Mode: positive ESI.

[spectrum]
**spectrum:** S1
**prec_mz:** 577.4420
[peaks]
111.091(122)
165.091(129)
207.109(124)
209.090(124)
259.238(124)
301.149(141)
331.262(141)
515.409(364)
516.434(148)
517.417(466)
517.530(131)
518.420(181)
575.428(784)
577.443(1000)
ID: Tentative composition C35H61O6+. A better scan would help confirm this. RT = 10.4 min

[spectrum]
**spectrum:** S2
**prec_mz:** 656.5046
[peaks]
151.074(23)
161.057(29)
179.069(67) (C10H11O3+)
197.080(60) (C10H13O4+)
207.064(84) (C11H11O4+)
208.067(28)
225.075(1000) (C11H13O5+)
226.079(72)
227.079(22)
243.086(135) (C11H15O6+)
244.090(48)
264.123(51) (C14H18NO4+)
337.196(26)
355.206(33)
ID: C37H70NO8+; most likely C37H66O8 as [M+NH4]+. No structure assigned. RT = 10.5 min

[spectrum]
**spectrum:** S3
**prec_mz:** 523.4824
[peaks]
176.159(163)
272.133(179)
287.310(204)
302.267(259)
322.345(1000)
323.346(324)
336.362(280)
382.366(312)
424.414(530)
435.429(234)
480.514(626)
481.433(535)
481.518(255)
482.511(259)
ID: No confident match or formula. RT = 10.6 min

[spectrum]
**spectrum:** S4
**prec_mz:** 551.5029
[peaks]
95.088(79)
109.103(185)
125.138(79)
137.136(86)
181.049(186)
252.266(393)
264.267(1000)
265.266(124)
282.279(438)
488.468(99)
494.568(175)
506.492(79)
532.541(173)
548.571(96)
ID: Unknown. RT = 10.8 min

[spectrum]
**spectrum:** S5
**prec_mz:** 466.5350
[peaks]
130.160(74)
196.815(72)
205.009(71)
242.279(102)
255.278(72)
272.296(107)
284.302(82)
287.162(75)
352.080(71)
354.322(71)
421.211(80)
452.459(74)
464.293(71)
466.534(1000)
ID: Tentative composition C32H68N+. A better scan would help confirm this. RT = 11.1 min

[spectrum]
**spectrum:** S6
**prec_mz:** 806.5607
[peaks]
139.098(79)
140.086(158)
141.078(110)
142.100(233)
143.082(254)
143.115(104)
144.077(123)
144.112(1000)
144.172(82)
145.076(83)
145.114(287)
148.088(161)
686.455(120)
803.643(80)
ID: Tentative composition C46H81NO8P+. A better scan would help confirm this. Some main peaks are unassigned, so the spectrum may be mixed. RT = 11.4 min

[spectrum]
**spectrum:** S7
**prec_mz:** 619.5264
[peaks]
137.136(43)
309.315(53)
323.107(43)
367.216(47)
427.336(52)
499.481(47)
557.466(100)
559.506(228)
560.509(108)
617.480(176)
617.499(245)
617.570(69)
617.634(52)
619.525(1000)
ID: Neutral losses: C2H4O2 to 559.506. RT = 11.6 min

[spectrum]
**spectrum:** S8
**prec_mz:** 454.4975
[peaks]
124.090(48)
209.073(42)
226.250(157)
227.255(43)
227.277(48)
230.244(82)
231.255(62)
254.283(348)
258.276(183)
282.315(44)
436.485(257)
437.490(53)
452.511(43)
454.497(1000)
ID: Tentative composition C30H64NO+. A better scan would help confirm this. RT = 11.8 min

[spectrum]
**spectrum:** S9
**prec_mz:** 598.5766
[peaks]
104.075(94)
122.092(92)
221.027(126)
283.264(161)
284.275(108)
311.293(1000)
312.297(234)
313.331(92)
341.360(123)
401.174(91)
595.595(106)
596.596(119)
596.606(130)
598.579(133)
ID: Tentative formulas, best first: C37H76NO4+ 0.11. RT = 12.0 min

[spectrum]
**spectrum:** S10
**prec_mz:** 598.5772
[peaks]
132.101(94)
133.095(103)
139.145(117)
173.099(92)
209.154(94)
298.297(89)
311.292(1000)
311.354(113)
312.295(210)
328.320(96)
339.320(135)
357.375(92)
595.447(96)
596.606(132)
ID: Tentative formulas, best first: C37H76NO4+ 0.20. RT = 12.0 min

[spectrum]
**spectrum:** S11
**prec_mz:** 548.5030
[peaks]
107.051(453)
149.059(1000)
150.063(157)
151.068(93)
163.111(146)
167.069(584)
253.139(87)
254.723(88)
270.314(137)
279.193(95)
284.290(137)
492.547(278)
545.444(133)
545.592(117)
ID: Unassigned. RT = 12.1 min

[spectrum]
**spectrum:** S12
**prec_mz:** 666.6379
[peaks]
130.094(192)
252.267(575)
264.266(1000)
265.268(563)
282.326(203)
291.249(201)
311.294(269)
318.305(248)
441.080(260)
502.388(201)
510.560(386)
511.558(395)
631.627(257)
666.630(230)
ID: Tentative composition C42H84NO4+. RT = 12.5 min

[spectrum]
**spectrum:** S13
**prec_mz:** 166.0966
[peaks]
76.004(52)
96.067(65)
106.061(63)
107.062(92)
108.067(53)
109.075(104) (C6H9N2+ loss of C2H3NO)
122.057(55)
123.078(94)
123.093(131)
124.087(1000) (C6H10N3+ loss of C2H2O)
125.088(144)
133.060(70)
148.087(70) (C8H10N3+ loss of H2O)
152.110(53)
ID: C8H12N3O+; most likely C8H11N3O as [M+H]+. No structure assigned. RT = 12.7 min.
Chance of each structure for C8H11N3O [M+H]+: CC(=O)Nc1ccc(C)c(N)n1 (in silico) 0.07; CC(=O)Nc1nc(N)ccc1C (in silico) 0.06; CC(=O)Nc1cc(C)cc(N)n1 (in silico) 0.05; other 0.82

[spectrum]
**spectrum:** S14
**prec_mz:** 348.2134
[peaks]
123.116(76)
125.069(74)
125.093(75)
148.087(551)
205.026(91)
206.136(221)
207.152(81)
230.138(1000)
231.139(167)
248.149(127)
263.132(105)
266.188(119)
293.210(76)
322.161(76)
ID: No annotation. RT = 13.1 min

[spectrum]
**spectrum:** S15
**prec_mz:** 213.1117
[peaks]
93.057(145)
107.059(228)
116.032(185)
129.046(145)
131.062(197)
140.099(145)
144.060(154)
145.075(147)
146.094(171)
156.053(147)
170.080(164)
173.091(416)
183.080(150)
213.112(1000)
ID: The ion at 107.059 would be the monomer if this is a proton-bound dimer. Low-mass fragments fit 145.075 C9H9N2+. RT = 13.1 min

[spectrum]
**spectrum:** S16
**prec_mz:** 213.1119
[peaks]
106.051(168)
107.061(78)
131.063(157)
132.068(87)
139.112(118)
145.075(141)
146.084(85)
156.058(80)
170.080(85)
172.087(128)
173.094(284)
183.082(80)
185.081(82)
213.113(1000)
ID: Neutral losses: C2H4 to 185.081, C2H2O3 to 139.112. Low-mass fragments fit 145.075 C9H9N2+, 139.112 C9H15O+. RT = 13.2 min

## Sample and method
Species: Homo sapiens
MS platform: maXis
Study design: Sputum from cystic fibrosis patients was cultured at different pH values (5 to 8.5) to see how pH changes the sputum metabolome. Each patient sample is compared across the pH series, with uncultured sputum and a control series (Con) also included.
Clinical group: cystic fibrosis
Treatment: culture in medium at set pH
Material: cystic fibrosis sputum
Dose: pH 6
Project: WinCF pH Experiment Dec 2015
Repository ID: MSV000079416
